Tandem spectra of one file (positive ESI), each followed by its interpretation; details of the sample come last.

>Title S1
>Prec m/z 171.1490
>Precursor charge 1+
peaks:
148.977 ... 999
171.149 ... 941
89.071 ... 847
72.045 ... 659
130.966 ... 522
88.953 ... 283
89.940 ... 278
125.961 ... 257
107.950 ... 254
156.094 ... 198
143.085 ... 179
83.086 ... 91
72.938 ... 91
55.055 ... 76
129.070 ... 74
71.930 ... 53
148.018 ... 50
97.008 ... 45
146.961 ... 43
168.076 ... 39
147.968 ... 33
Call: Best ion formula, uncertain: C9H19N2O+. Retention 242 s.

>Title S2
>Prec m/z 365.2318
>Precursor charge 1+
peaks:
365.232 ... 999 = precursor
95.086 ... 122 = C7H11+
159.117 ... 92 = C12H15+
105.070 ... 79 = C8H9+
246.227 ... 76
107.086 ... 70 = C8H11+
277.073 ... 68
225.161 ... 65
109.967 ... 64
150.981 ... 63
Call: Best ion formula, uncertain: C21H33O5+. Retention 242 s.
Candidates, with the chance of each: Stemphyloxin I, CCC(CO)C1C(C)(O)C(=O)C2CC(C)(O)CC(C)C2C1(C)C(=O)C=CO as [M+H-H2O]+ (0.09); COC(=O)C1CCC2=C3CCC4(O)CC(O)CCC4(CO)C3CCC21C as [M+H]+ (0.05); none of these (0.86)

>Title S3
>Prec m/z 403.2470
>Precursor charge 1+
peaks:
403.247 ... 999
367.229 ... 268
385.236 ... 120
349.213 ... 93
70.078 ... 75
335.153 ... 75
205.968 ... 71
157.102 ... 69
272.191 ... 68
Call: Ion formula C24H35O5+; adduct and structure open. Retention 246 s.

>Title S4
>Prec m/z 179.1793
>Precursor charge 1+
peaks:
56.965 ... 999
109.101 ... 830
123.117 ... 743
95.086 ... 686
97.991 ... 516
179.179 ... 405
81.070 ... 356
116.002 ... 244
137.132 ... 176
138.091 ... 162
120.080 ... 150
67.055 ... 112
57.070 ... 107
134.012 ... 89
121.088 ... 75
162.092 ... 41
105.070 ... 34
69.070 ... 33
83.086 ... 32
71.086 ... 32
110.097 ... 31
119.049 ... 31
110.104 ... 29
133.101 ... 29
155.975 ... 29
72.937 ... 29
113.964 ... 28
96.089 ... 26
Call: Losses from the precursor: C3H6 to 137.132, C4H8 to 123.117. Low-mass fragments fit 137.132 C10H17+, 123.117 C9H15+, 109.101 C8H13+, 95.086 C7H11+, 81.070 C6H9+, 67.055 C5H7+, 57.070 C4H9+. Retention 247 s.

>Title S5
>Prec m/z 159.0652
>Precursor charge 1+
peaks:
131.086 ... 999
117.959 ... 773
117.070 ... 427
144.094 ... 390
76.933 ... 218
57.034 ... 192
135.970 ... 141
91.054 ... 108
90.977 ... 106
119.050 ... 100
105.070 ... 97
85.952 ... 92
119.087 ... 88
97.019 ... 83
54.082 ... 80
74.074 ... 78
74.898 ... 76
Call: Best ion formula, uncertain: C7H11O4+. A better scan would help confirm this. Retention 256 s.

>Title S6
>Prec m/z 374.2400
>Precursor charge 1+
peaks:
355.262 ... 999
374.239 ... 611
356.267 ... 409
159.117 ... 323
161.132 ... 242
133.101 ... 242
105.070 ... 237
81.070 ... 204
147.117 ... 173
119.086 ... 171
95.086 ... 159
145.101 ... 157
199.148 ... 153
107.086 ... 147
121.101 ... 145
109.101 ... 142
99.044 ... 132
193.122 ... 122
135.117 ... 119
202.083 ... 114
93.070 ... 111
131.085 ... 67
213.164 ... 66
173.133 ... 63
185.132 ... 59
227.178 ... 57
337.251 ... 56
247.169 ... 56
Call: Low-mass fragments fit 173.133 C13H17+, 161.132 C12H17+, 159.117 C12H15+, 147.117 C11H15+, 145.101 C11H13+, 135.117 C10H15+, 133.101 C10H13+, 131.085 C10H11+, 121.101 C9H13+, 119.086 C9H11+, 109.101 C8H13+, 107.086 C8H11+, 105.070 C8H9+, 99.044 C5H7O2+, 95.086 C7H11+, 93.070 C7H9+, 81.070 C6H9+. Retention 256 s.

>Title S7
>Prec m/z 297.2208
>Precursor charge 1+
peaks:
297.221 ... 999 = precursor
279.211 ... 179 = C21H27+ loss of H2O
232.928 ... 153
81.070 ... 125 = C6H9+
133.101 ... 82 = C10H13+
250.940 ... 78
197.133 ... 76 = C15H17+
119.086 ... 75 = C9H11+
121.101 ... 74 = C9H13+
159.117 ... 73 = C12H15+
95.085 ... 71 = C7H11+
173.097 ... 69 = C12H13O+
93.070 ... 64 = C7H9+
161.133 ... 63 = C12H17+
105.070 ... 60 = C8H9+
173.132 ... 60 = C13H17+
239.178 ... 60
109.102 ... 55 = C8H13+
185.133 ... 53 = C14H17+
107.086 ... 52 = C8H11+
84.960 ... 50
195.118 ... 47
187.147 ... 46
157.101 ... 43 = C12H13+
201.127 ... 43 = C14H17O+ loss of C7H12
145.101 ... 43 = C11H13+
269.193 ... 43
204.935 ... 40
Call: Ion formula C21H29O+; adduct and structure open. Likely class: Steroids and steroid derivatives. A better scan would help confirm this. Retention 261 s.
Candidates, with the chance of each: 16-Dehydropregnenolone, CC(=O)C1=CCC2C3CC=C4CC(O)CCC4(C)C3CCC12C as [M+H-H2O]+ (0.11); CC(=O)C1=CCC2C3=CC=C4CCCCC4(C)C3CCC12C as [M+H]+ (0.08); CC(O)C1CCC2C3C(=O)C=C4CC(O)CCC4(C)C3CCC12C as [M+H-2H2O]+ (0.03); none of these (0.78)

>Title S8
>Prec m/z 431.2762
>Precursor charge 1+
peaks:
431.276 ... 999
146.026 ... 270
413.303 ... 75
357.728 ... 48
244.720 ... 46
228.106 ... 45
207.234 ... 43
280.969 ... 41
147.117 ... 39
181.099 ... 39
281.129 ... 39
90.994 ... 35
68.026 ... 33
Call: Best ion formula, uncertain: C24H40NaO5+. A better scan would help confirm this. Retention 262 s.

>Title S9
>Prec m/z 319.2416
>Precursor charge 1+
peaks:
319.242 ... 999 = precursor
223.148 ... 167 = C17H19+ loss of C7H12
209.132 ... 137 = C16H17+
263.179 ... 128 = C20H23+ loss of C4H8
159.117 ... 118 = C12H15+
211.148 ... 76 = C16H19+
237.164 ... 74 = C18H21+ loss of C6H10
185.133 ... 61 = C14H17+
95.085 ... 59 = C7H11+
107.086 ... 54 = C8H11+
173.132 ... 51 = C13H17+
249.164 ... 51 = C19H21+ loss of C5H10
109.101 ... 51 = C8H13+
157.101 ... 43 = C12H13+
121.101 ... 42 = C9H13+
277.195 ... 40 = C21H25+ loss of C3H6
197.132 ... 40 = C15H17+
147.116 ... 39 = C11H15+
195.117 ... 37 = C15H15+
225.163 ... 37 = C17H21+ loss of C7H10
81.070 ... 35 = C6H9+
155.086 ... 31 = C12H11+
135.117 ... 31 = C10H15+
145.101 ... 28 = C11H13+
93.070 ... 27 = C7H9+
171.117 ... 25 = C13H15+
183.117 ... 24 = C14H15+
119.085 ... 24 = C9H11+
Call: Best ion formula, uncertain: C24H31+. Retention 269 s.

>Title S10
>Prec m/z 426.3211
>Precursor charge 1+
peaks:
355.263 ... 999 = C24H35O2+ loss of H9NO3
337.252 ... 369 = C24H33O+ loss of H11NO4
373.274 ... 320 = C24H37O3+ loss of 2 H2O + NH3
159.117 ... 247 = C12H15+
356.267 ... 148
161.133 ... 147 = C12H17+
95.086 ... 121 = C7H11+
145.101 ... 119 = C11H13+
147.117 ... 118 = C11H15+
173.132 ... 111 = C13H17+
133.101 ... 104 = C10H13+
107.086 ... 97 = C8H11+
319.242 ... 96
135.116 ... 95 = C10H15+
121.101 ... 94 = C9H13+
119.086 ... 89 = C9H11+
175.148 ... 80 = C13H19+
185.133 ... 76 = C14H17+
213.164 ... 75 = C16H21+
81.070 ... 74 = C6H9+
199.148 ... 71 = C15H19+
105.070 ... 68 = C8H9+
187.148 ... 67 = C14H19+
109.101 ... 66 = C8H13+
177.128 ... 62 = C12H17O+
149.132 ... 60 = C11H17+
193.122 ... 58 = C12H17O2+
374.278 ... 58
Call: [M+NH4]+ of C24H40O5, probably Muricholic acid, CC(CCC(=O)O)C1CCC2C3C(O)C(O)C4CC(O)CCC4(C)C3CCC12C. Retention 273 s.
Candidates for C24H40O5 [M+NH4]+, with the chance of each: Muricholic acid, CC(CCC(=O)O)C1CCC2C3C(O)C(O)C4CC(O)CCC4(C)C3CCC12C (0.73); CC(CCC(=O)O)C1CCC2C3C(O)CC4CC(O)CCC4(C)C3C(O)CC12C (0.05); none of these (0.22)

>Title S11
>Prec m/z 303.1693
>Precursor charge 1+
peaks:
243.149 ... 999 = C15H19N2O+ loss of C2H4O2
303.169 ... 917 = precursor
166.087 ... 167 = C9H12NO2+
180.101 ... 156 = C10H14NO2+
124.075 ... 130 = C7H10NO+
148.075 ... 75 = C9H10NO+
244.153 ... 55
285.161 ... 47 = C17H21N2O2+ loss of H2O
193.964 ... 39
53.926 ... 32
Call: Tentatively CCC1=C(C)C(=O)NC1=Cc1[nH]c(C)c(CCC(=O)O)c1C or a related isomer (C17H22N2O3, [M+H]+). Likely class: Tetrapyrroles and derivatives. Retention 274 s.
Candidates for C17H22N2O3 [M+H]+, with the chance of each: CCC1=C(C)C(=O)NC1=Cc1[nH]c(C)c(CCC(=O)O)c1C (0.29); CCC1=C(CC)C(=Cc2[nH]cc(CCC(=O)O)c2C)NC1=O (0.05); CCC1=C(C)C(=O)NC1=Cc1cc(C)c(CCCC(=O)O)[nH]1 (0.04); none of these (0.62)

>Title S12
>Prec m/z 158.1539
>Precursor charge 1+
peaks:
158.154 ... 999 = precursor
102.091 ... 441 = C5H12NO+ loss of C4H8
57.070 ... 115 = C4H9+
117.959 ... 44
131.086 ... 44
117.070 ... 32
144.093 ... 30
135.970 ... 16
76.933 ... 15
105.070 ... 9
142.077 ... 9
116.107 ... 9
125.002 ... 9
103.095 ... 8
119.086 ... 7
143.085 ... 6
Call: Ion C9H20NO+, likely [M+H]+ of C9H19NO; structure open. A better scan would help confirm this. Retention 275 s.

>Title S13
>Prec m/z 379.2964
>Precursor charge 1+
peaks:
361.284 ... 999 = C22H37N2O2+ loss of H2O
72.081 ... 616 = C4H10N+
344.258 ... 534 = C22H34NO2+ loss of H2O + NH3
379.298 ... 278 = precursor
245.191 ... 172 = C17H25O+
362.290 ... 159
81.070 ... 155 = C6H9+
147.081 ... 139 = C10H11O+
67.055 ... 137 = C5H7+
175.076 ... 133 = C11H11O2+
163.075 ... 98 = C10H11O2+
151.076 ... 83 = C9H11O2+
290.211 ... 77 = C18H28NO2+ loss of C4H11NO
345.263 ... 69
121.102 ... 60 = C9H13+
185.133 ... 58 = C14H17+
123.117 ... 56 = C9H15+
273.185 ... 45
157.102 ... 45 = C12H13+
95.086 ... 44 = C7H11+
69.070 ... 44 = C5H9+
83.086 ... 42 = C6H11+
109.102 ... 41 = C8H13+
189.128 ... 40 = C13H17O+
169.101 ... 39
297.689 ... 39
93.070 ... 38
126.130 ... 37
Call: Ion C22H39N2O3+, likely [M+H]+ of C22H38N2O3; structure open. Retention 275 s.

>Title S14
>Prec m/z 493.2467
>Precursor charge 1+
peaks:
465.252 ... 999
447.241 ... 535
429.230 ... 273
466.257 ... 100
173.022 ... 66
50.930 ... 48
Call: Losses from the precursor: CO to 465.252, CH2O2 to 447.241, CH2O2 + H2O to 429.230. Retention 280 s.

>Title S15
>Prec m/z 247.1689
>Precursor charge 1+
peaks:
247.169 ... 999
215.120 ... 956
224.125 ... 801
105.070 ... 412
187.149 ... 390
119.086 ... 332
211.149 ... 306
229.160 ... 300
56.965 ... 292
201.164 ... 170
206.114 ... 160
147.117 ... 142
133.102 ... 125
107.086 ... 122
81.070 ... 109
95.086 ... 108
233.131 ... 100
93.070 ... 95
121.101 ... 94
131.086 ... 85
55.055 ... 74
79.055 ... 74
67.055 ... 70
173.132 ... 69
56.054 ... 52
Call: Ion formula C16H23O2+; adduct and structure open. Retention 282 s.

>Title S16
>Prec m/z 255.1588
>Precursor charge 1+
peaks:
195.138 ... 999 = C12H19O2+ loss of C2H4O2
109.101 ... 111 = C8H13+
232.929 ... 103
149.131 ... 70
95.086 ... 70 = C7H11+
151.148 ... 69 = C11H19+
137.096 ... 59 = C9H13O+
191.144 ... 57 = C13H19O+ loss of CH2O2 + H2O
57.070 ... 56 = C4H9+
196.142 ... 49
84.960 ... 38
Call: Ion C14H23O4+, likely [M+H]+ of C14H22O4; structure open. Retention 286 s.

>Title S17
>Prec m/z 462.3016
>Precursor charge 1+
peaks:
75.027 ... 999 = C3H7S+
92.053 ... 317 = C3H10NS+
335.236 ... 272 = C24H31O+
317.225 ... 108 = C24H29+
444.293 ... 97 = C27H42NO2S+ loss of H2O
209.132 ... 90 = C16H17+
427.282 ... 74
426.278 ... 71
227.142 ... 66 = C16H19O+
353.247 ... 63 = C24H33O2+
354.236 ... 60
183.117 ... 55 = C14H15+
142.110 ... 51
119.086 ... 50 = C9H11+
195.849 ... 48
188.100 ... 46
Call: Tentatively CSCCNC(=O)CCC(C)C1CCC2C3C(=O)CC4CC(O)CCC4(C)C3CC(O)C12C (C27H45NO4S, [M+H-H2O]+). Retention 288 s.
Candidates for C27H45NO4S [M+H-H2O]+, with the chance of each: CSCCNC(=O)CCC(C)C1CCC2C3C(=O)CC4CC(O)CCC4(C)C3CC(O)C12C (0.57); none of these (0.43)

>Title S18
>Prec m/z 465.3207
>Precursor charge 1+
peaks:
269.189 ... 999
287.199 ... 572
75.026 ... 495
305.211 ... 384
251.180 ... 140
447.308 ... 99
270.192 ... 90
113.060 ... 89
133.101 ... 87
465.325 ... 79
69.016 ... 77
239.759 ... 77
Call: Ion C27H45O6+, likely [M+H]+ of C27H44O6; structure open. Much of the strong signal is not assigned to this ion. Retention 289 s.

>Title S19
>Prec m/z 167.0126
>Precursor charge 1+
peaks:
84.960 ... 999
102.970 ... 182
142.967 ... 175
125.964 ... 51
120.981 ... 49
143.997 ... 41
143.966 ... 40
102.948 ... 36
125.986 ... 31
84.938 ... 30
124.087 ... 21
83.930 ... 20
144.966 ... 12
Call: Reads as inorganic or metal-containing ion. Retention 289 s.

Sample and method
Sample origin: Rattus norvegicus
Instrument: Q Exactive
Preparation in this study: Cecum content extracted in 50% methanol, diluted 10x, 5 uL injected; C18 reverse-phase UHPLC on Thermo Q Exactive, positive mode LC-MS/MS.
Run details: extract: 50% MeOH; material: cecum; method: C18 reverse phase, positive mode, Q Exactive; setting: site MI
Title: CMI - SEED - Cecum Metabolomics
Keywords: rat, cecum, SEED, CMI
